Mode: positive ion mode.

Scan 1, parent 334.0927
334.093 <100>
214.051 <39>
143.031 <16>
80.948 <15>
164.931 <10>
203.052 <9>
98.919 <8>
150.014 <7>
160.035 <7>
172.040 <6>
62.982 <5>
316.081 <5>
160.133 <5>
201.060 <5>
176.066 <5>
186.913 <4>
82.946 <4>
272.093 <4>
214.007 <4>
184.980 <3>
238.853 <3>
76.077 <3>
Mass differences fit C6H10O5 to 172.040. By mass alone: 76.077 C3H10NO+. tR 0.4 min.

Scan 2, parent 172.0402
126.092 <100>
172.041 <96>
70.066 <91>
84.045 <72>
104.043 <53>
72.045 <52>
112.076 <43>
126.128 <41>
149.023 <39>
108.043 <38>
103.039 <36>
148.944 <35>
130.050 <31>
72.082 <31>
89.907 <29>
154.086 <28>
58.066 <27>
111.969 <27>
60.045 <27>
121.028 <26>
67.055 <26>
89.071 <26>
Ion formula C5H11NNaO2S+; adduct and structure open. Another ion of the same compound would help confirm this. tR 0.4 min.

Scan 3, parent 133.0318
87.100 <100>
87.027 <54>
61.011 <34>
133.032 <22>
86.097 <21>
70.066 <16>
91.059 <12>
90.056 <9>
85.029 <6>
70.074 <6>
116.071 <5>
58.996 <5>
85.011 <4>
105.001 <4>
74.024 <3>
Mass differences fit CH2O2 to 87.027. By mass alone: 85.029 C4H5O2+. tR 0.4 min.

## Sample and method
Sample origin: Mus musculus
MS platform: Q Exactive Plus
This injection: material: plasma; treatment: uninfected control; health: healthy; extract: methanol-water then dichloromethane-methanol; method: C8 reverse phase, positive polarity, ddMS2, Q Exactive Plus; latitude and longitude as deposited: 35.19 N, 97.44 W
Title: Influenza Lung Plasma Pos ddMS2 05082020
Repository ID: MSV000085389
